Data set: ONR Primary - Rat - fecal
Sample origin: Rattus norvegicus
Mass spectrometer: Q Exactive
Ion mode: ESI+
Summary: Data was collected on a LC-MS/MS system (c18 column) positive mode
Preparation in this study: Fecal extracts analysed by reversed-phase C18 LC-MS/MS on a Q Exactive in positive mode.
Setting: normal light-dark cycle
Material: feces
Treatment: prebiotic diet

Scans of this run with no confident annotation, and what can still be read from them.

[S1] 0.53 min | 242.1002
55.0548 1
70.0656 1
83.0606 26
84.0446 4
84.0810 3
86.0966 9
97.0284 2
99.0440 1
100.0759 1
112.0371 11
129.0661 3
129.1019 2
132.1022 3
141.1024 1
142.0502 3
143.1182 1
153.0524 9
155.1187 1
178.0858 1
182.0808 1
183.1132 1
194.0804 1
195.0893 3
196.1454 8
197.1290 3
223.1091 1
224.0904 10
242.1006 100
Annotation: [M+Na]+ of C9H17NO5, probably pantothenic acid, CC(C)(CO)C(O)C(=O)NCCC(=O)O. Class: Organooxygen compounds.
Possible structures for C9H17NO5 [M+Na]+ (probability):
pantothenic acid, CC(C)(CO)C(O)C(=O)NCCC(=O)O: 85%
something else: 15%
Peak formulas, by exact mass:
m/z 242.1006 C9H17NNaO5+ precursor
m/z 224.0904 C9H15NNaO4+
m/z 182.0808 C9H12NO3+
m/z 153.0524 C6H10NaO3+
m/z 142.0502 C6H8NO3+
m/z 132.1022 C6H14NO2+
m/z 112.0371 C3H7NNaO2+
m/z 99.0440 C5H7O2+
m/z 97.0284 C5H5O2+
m/z 86.0966 C5H12N+
m/z 84.0810 C5H10N+
m/z 84.0446 C4H6NO+
m/z 70.0656 C4H8N+

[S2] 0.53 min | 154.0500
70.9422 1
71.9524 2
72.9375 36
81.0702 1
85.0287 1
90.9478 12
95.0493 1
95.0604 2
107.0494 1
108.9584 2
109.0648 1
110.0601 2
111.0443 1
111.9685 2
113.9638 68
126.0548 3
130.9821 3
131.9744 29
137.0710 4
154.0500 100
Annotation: Likely inorganic or metal-containing ion.

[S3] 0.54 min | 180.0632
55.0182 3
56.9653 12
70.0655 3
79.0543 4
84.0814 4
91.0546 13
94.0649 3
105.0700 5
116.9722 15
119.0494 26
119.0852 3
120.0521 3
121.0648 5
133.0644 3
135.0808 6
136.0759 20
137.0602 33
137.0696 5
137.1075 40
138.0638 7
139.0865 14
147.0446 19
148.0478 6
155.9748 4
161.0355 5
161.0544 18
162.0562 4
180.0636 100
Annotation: Ion formula C7H11NNaO3+; adduct and structure open. Another ion of the same compound would help confirm this.

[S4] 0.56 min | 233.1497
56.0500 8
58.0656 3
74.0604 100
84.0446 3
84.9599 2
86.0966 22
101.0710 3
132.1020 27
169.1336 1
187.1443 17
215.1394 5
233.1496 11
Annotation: Ion C10H21N2O4+, likely [M+H]+ of C10H20N2O4; structure open. Class: Carboxylic acids and derivatives.
Possible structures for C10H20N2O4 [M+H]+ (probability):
Threonylleucine, CC(C)CC(NC(=O)C(N)C(C)O)C(=O)O: 30%
Thr-Ile, CCC(C)C(NC(=O)C(N)C(C)O)C(=O)O: 10%
something else: 60%
Peak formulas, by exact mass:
m/z 233.1496 C10H21N2O4+ precursor
m/z 215.1394 C10H19N2O3+
m/z 187.1443 C9H19N2O2+
m/z 132.1020 C6H14NO2+
m/z 86.0966 C5H12N+
m/z 74.0604 C3H8NO+
m/z 56.0500 C3H6N+

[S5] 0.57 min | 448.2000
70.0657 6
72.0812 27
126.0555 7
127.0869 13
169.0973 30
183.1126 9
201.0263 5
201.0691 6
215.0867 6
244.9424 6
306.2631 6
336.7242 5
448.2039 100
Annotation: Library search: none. No confident formula. Fragments with one fitting formula: 127.0869 C6H11N2O+, 126.0555 C6H8NO2+, 72.0812 C4H10N+, 70.0657 C4H8N+.

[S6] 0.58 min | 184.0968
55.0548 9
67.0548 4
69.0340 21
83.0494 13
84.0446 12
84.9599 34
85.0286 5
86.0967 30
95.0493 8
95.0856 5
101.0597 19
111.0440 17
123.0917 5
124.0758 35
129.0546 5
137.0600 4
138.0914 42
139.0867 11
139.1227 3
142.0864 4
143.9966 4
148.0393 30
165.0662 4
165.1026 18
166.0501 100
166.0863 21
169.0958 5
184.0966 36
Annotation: Ion formula C9H14NO3+; adduct and structure open.
Peak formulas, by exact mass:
m/z 184.0966 C9H14NO3+ precursor
m/z 166.0863 C9H12NO2+
m/z 138.0914 C8H12NO+
m/z 137.0600 C8H9O2+
m/z 129.0546 C6H9O3+
m/z 124.0758 C7H10NO+
m/z 111.0440 C6H7O2+
m/z 101.0597 C5H9O2+
m/z 95.0856 C7H11+
m/z 95.0493 C6H7O+
m/z 86.0967 C5H12N+
m/z 85.0286 C4H5O2+
m/z 84.0446 C4H6NO+
m/z 83.0494 C5H7O+
m/z 69.0340 C4H5O+
m/z 55.0548 C4H7+

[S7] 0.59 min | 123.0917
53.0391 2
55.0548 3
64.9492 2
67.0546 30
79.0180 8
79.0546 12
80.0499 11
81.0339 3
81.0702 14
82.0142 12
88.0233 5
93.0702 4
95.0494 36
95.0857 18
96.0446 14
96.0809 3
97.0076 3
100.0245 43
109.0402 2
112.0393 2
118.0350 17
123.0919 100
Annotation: Best ion formula, uncertain: C7H11N2+. This scan alone may not settle the call.

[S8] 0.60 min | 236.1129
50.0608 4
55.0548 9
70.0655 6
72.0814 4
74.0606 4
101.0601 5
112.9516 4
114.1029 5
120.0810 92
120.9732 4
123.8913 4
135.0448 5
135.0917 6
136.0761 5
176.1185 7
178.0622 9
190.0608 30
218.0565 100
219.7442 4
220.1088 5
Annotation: Best ion formula, uncertain: C9H18NO6+. This scan alone may not settle the call.

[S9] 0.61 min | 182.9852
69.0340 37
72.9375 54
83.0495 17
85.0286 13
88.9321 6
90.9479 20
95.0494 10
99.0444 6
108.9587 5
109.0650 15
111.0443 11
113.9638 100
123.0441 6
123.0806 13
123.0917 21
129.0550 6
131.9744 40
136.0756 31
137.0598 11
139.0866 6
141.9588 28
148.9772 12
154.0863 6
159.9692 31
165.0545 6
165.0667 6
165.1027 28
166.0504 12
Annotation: Probably not a sample metabolite as such: iron adduct ion, FeC5H7N2O2+.

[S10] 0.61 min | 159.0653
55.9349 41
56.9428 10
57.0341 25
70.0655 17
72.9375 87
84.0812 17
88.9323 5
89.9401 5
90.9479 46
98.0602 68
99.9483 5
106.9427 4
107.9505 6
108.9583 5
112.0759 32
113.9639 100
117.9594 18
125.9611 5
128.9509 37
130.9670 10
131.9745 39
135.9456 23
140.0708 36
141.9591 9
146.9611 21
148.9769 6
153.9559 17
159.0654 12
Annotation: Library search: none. No confident formula. Fragments with one fitting formula: 98.0602 C5H8NO+, 57.0341 C3H5O+.

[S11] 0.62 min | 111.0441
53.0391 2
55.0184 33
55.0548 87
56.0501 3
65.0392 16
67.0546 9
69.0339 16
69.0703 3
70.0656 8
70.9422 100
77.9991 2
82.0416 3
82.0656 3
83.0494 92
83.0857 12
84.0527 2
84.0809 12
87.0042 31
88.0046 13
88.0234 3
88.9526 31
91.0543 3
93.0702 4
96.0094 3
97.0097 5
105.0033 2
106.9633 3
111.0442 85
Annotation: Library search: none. No confident formula. Neutral losses: CO to 83.0494, C2H2O to 69.0339, CH2O2 to 65.0392. Fragments with one fitting formula: 83.0494 C5H7O+, 69.0339 C4H5O+, 67.0546 C5H7+, 65.0392 C5H5+, 55.0548 C4H7+, 55.0184 C3H3O+.

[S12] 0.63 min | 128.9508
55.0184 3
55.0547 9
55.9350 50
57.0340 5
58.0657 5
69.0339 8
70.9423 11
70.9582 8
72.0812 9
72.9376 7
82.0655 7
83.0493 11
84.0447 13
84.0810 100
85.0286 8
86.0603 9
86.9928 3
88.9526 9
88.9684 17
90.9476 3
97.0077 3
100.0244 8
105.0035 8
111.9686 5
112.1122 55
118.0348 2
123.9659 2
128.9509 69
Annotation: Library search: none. No confident formula.

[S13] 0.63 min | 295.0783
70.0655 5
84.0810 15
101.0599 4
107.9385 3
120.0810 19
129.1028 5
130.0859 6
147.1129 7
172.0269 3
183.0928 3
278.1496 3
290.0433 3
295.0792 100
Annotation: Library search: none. Candidate ion formulas, none certain: C10H19N2O4S2+, score 0.28. Fragments with one fitting formula: 101.0599 C5H9O2+, 84.0810 C5H10N+, 70.0655 C4H8N+.

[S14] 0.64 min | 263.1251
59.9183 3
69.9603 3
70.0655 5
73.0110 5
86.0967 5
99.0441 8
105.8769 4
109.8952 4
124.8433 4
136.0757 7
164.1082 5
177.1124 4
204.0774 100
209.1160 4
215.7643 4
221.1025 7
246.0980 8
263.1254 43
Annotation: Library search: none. No confident formula. Fragments with one fitting formula: 99.0441 C5H7O2+.

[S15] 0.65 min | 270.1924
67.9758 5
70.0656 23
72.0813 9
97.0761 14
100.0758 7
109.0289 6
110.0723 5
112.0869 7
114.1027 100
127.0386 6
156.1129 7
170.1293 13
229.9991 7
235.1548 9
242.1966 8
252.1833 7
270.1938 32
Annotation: Best ion formula, uncertain: C12H24N5O2+.
Peak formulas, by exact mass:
m/z 270.1938 C12H24N5O2+ precursor
m/z 252.1833 C12H22N5O+
m/z 235.1548 C12H19N4O+
m/z 170.1293 C8H16N3O+
m/z 156.1129 C7H14N3O+
m/z 114.1027 C5H12N3+
m/z 112.0869 C5H10N3+
m/z 110.0723 C5H8N3+
m/z 109.0289 C6H5O2+
m/z 100.0758 C5H10NO+
m/z 97.0761 C5H9N2+
m/z 72.0813 C4H10N+
m/z 70.0656 C4H8N+

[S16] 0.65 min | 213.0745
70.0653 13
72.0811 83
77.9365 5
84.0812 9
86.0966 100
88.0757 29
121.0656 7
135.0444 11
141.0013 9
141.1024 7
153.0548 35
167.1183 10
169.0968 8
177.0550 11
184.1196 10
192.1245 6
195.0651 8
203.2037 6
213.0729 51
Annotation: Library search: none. No confident formula. Neutral losses: C2H4O2 to 153.0548. Fragments with one fitting formula: 153.0548 C8H9O3+, 70.0653 C4H8N+.

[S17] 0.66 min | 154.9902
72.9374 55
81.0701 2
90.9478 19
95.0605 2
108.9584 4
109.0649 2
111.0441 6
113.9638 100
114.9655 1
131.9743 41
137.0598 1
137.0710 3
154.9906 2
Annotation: Likely inorganic or metal-containing ion.

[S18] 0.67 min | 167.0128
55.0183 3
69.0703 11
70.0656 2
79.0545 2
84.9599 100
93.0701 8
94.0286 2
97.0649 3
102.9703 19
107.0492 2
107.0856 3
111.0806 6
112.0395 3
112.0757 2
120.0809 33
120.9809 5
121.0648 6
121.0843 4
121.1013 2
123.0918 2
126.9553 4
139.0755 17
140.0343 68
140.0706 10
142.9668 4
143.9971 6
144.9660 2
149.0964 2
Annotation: Likely inorganic or metal-containing ion. This scan alone may not settle the call.

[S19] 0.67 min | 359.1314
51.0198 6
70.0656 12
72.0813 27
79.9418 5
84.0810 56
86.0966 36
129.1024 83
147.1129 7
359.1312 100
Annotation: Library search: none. No confident formula. Fragments with one fitting formula: 147.1129 C6H15N2O2+, 129.1024 C6H13N2O+, 86.0966 C5H12N+, 84.0810 C5H10N+, 72.0813 C4H10N+, 70.0656 C4H8N+.
